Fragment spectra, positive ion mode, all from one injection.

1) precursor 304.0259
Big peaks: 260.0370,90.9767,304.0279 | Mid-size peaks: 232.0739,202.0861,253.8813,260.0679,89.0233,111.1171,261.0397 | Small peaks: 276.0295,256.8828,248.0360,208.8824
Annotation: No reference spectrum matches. Formula: undetermined. Precursor loses CO2 to 260.0370. Small ions: 89.0233 C3H5O3+. Observed at 1.0 min.

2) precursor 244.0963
Big peaks: 244.0969 [C14H14NO3+ (precursor)] | Mid-size peaks: 226.0858 [C14H12NO2+ (loss of H2O)] | Small peaks: 198.9888,220.9062,75.9143,90.9767,84.9606
Annotation: C14H14NO3+; most likely C14H13NO3 as [M+H]+. No structure assigned. Confidence 0.74. Observed at 1.0 min.

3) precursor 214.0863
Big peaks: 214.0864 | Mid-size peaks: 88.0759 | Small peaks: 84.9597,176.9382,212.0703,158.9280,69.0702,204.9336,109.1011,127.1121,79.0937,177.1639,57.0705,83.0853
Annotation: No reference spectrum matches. Formula: undetermined. Small ions: 88.0759 C4H10NO+, 57.0705 C4H9+. Observed at 1.1 min.

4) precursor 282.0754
Big peaks: 282.0755 [C16H12NO4+ (precursor)],238.0864 [C15H12NO2+ (loss of CO2)] | Mid-size peaks: 89.0598,210.0556 [C13H8NO2+ (loss of C3H4O2)],133.0861 | Small peaks: 239.0899,210.0912 [C14H12NO+ (loss of C2O3)],87.0440,177.1123,95.0852,57.0702,182.0593,135.1176
Annotation: Tentative composition C16H12NO4+. Confidence 0.63. Observed at 1.1 min.

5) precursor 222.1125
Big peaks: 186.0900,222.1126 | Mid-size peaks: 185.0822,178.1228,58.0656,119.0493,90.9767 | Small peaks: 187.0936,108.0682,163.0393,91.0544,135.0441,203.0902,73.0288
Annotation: Tentative composition C12H16NO3+. Observed at 1.1 min.

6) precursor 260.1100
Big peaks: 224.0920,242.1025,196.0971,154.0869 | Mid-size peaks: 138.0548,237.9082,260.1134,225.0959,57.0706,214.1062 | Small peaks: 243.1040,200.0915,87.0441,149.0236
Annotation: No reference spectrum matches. Formula: undetermined. Small ions: 87.0441 C4H7O2+, 57.0706 C4H9+. Observed at 1.1 min.

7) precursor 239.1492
Big peaks: 89.0598 [C4H9O2+],105.0336 [C7H5O+],163.0754,133.0859 [C6H13O3+] | Mid-size peaks: 59.0496 [C3H7O+],195.1225 [C8H19O5+ (loss of C2H4O)] | Small peaks: 220.0973,73.0288 [C3H5O2+],239.1489 [C10H23O6+ (precursor)],134.0891,151.0965,149.0598,131.0700,177.1128
Annotation: [M+H]+ of C10H22O6; probably pentaethylene glycol, OCCOCCOCCOCCOCCO or a near isomer. Class: Organooxygen compounds. Confidence 0.73. Observed at 1.1 min.
Candidates for C10H22O6 [M+H]+, with the chance of each: pentaethylene glycol, OCCOCCOCCOCCOCCO, p=0.45; not listed, p=0.55

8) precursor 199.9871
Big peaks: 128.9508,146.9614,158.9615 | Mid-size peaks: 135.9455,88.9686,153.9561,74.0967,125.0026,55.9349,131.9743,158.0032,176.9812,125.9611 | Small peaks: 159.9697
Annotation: Likely inorganic or metal-containing ion. Confidence 0.80. Observed at 1.1 min.

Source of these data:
Organism or sample type: Homo sapiens
Mass spectrometer: Q Exactive
Method: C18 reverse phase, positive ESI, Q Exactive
Extract: ethanol-water (9:1)
Run type: standard
Tags: SEED, untargeted metabolomics, fecal
